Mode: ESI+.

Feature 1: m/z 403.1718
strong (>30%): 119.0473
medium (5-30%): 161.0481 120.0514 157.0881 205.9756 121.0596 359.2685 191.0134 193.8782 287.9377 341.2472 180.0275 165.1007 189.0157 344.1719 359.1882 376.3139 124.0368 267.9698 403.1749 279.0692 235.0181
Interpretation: Best ion formula, uncertain: C22H27O7+. This scan alone may not settle the call. Some main peaks are unassigned, so the spectrum may be mixed. Retention time: 4.9 min.

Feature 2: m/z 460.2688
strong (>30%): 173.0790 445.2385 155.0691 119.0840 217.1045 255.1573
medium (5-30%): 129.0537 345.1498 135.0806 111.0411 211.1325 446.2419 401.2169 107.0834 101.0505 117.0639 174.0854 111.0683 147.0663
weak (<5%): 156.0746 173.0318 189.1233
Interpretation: Composition C26H38NO6+; not identified further. This scan alone may not settle the call. Some main peaks are unassigned, so the spectrum may be mixed. Retention time: 5.4 min.

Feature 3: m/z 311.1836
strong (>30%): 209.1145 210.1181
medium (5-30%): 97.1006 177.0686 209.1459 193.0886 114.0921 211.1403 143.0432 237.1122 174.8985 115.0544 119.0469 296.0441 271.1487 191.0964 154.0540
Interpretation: Composition C17H27O5+; not identified further. This scan alone may not settle the call. Some main peaks are unassigned, so the spectrum may be mixed. Retention time: 5.1 min.

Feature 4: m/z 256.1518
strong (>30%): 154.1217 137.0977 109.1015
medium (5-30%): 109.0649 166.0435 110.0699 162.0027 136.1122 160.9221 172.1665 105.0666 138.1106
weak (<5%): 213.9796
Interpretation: Best ion formula, uncertain: C13H22NO4+. This scan alone may not settle the call. Retention time: 3.5 min.
Annotated peaks: 154.1217: C9H16NO+; 136.1122: C9H14N+; 109.1015: C8H13+; 109.0649: C7H9O+

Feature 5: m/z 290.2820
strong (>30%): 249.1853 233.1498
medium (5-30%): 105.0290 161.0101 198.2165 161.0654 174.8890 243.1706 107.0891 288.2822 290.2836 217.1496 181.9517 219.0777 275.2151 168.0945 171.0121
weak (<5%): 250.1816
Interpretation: Best ion formula, uncertain: C20H36N+. This scan alone may not settle the call. Some main peaks are unassigned, so the spectrum may be mixed. Retention time: 5.9 min.

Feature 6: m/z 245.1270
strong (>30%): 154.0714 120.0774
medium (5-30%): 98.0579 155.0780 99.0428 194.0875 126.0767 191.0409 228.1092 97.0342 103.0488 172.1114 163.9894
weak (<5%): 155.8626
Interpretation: Composition C14H17N2O2+; not identified further. This scan alone may not settle the call. Some main peaks are unassigned, so the spectrum may be mixed. Retention time: 3.1 min.

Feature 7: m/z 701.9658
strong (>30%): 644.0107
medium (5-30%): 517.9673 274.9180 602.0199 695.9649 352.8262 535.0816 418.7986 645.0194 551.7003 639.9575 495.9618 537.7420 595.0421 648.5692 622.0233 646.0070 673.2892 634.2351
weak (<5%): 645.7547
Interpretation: Ranked ion formulas (unconfirmed): C20H23BrFKNO18+, score 1.00. If right, neutral C20H23BrFNO18, [M+K]+. If C20H23BrFKNO18+: main product ions: 646.0070 C20H22BrFNO17+, 644.0107 C20H23BrNO18+, 602.0199 C19H22BrFNO15+, 418.7986 CHBrKO18+. Retention time: 1.5 min.

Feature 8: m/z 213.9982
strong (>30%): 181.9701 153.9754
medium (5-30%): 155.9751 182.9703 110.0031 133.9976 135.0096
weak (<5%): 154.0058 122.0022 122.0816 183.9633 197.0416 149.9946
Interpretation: Likely inorganic or metal-containing ion. This scan alone may not settle the call. Retention time: 4.3 min.

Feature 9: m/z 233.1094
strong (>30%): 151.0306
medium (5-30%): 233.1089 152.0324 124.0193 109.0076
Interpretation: Composition C13H17N2S+; not identified further. This scan alone may not settle the call. Some main peaks are unassigned, so the spectrum may be mixed. Retention time: 4.2 min.

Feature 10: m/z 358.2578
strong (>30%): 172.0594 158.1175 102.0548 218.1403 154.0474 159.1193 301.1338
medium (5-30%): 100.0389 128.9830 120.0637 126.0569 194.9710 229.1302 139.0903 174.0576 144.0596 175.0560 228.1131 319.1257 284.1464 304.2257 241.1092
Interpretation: Best ion formula, uncertain: C19H36NO5+. Retention time: 6.5 min.
Annotated peaks: 304.2257: C19H30NO2+ (3 H2O lost); 218.1403: C10H20NO4+; 172.0594: C7H10NO4+; 158.1175: C8H16NO2+; 128.9830: C4HO5+; 102.0548: C4H8NO2+; 100.0389: C4H6NO2+

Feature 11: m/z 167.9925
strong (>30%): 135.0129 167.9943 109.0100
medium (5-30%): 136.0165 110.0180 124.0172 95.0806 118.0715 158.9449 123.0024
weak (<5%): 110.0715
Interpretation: Likely 2-Mercaptobenzothiazole, Sc1nc2ccccc2s1 (C7H5NS2, [M+H]+). This scan alone may not settle the call. Retention time: 3.8 min.
Annotated peaks: 167.9943: C7H6NS2+ (precursor); 135.0129: C7H5NS+•; 110.0180: C6H6S+•; 109.0100: C6H5S+ (CHNS lost)
Ranked candidates for C7H5NS2 [M+H]+: 2-Mercaptobenzothiazole, Sc1nc2ccccc2s1 0.86; other 0.14

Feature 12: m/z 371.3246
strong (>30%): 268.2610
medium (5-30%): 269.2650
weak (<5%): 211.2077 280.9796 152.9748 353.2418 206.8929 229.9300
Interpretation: Best ion formula, uncertain: C21H43N2O3+. This scan alone may not settle the call. Retention time: 5.4 min.

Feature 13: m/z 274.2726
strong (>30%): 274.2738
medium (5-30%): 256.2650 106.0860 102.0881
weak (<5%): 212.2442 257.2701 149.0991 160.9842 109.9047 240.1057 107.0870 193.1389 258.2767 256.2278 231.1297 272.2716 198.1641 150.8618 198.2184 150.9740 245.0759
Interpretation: Composition C16H36NO2+; not identified further. Retention time: 4.9 min.

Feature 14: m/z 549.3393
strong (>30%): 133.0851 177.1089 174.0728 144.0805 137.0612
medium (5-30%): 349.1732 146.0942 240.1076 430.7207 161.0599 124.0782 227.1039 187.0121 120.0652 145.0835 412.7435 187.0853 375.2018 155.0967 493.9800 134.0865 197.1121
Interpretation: Small ions: 144.0805 C10H10N+, 120.0652 C4H10NO3+. Retention time: 4.3 min.

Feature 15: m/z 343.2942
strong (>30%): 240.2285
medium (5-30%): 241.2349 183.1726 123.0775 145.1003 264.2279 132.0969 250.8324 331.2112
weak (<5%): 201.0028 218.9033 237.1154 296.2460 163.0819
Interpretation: Composition C19H39N2O3+; not identified further. This scan alone may not settle the call. Some main peaks are unassigned, so the spectrum may be mixed. Retention time: 4.9 min.

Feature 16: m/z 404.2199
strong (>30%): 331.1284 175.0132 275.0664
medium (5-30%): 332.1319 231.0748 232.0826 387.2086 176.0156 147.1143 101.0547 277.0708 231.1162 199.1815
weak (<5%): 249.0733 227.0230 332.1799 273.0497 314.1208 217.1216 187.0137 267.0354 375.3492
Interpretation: Best ion formula, uncertain: C21H30N3O5+. This scan alone may not settle the call. Retention time: 5.3 min.
Annotated peaks: 331.1284: C17H19N2O5+ (C4H11N lost); 275.0664: C13H11N2O5+; 231.1162: C18H15+; 231.0748: C12H11N2O3+; 199.1815: C11H23N2O+

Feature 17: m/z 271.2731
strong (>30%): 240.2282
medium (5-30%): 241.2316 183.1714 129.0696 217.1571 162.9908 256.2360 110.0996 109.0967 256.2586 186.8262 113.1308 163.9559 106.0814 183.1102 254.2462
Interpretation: Composition C16H35N2O+; not identified further. This scan alone may not settle the call. Some main peaks are unassigned, so the spectrum may be mixed. Retention time: 4.9 min.

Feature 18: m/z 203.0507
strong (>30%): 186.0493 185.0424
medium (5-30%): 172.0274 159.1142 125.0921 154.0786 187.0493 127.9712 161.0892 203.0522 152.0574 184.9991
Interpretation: Likely Diphenylsulfoxide, [O-][S+](c1ccccc1)c1ccccc1 (C12H10OS, [M+H]+). Retention time: 4.2 min.
Annotated peaks: 203.0522: C12H11OS+ (precursor); 186.0493: C12H10S+•; 185.0424: C12H9S+ (H2O lost); 154.0786: C12H10+•
Ranked candidates for C12H10OS [M+H]+: Diphenylsulfoxide, [O-][S+](c1ccccc1)c1ccccc1 0.80; other 0.20

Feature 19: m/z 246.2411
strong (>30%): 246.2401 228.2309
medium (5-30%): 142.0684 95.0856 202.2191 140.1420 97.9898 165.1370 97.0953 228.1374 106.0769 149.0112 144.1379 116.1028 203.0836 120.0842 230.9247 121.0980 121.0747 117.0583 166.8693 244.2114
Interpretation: Losses from the precursor: H2O to 228.2309. Retention time: 4.3 min.

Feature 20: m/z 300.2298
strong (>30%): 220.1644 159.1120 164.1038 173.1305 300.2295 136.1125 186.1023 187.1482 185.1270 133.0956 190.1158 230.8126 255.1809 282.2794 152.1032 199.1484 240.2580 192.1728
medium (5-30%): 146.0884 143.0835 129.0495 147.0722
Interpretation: Small ions: 136.1125 C9H14N+. Retention time: 6.0 min.

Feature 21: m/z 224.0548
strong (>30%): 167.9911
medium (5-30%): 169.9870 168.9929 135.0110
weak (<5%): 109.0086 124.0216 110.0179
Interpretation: Composition C11H14NS2+; not identified further. This scan alone may not settle the call. Some main peaks are unassigned, so the spectrum may be mixed. Retention time: 6.5 min.

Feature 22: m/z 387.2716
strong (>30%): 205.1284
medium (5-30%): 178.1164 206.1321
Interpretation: Best ion formula, uncertain: C20H36N4NaO2+. This scan alone may not settle the call. Some main peaks are unassigned, so the spectrum may be mixed. Retention time: 3.5 min.

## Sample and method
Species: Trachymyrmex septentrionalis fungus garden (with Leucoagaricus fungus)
Instrument: maXis
This injection: health: healthy; method: UPLC C18 reversed phase, maXis Q-TOF, ESI positive; setting: North Carolina (colony collection site); material: fungus garden; extract: dichloromethane-methanol 2:1; latitude and longitude as deposited: 34.41 N, 78.98 W
Title: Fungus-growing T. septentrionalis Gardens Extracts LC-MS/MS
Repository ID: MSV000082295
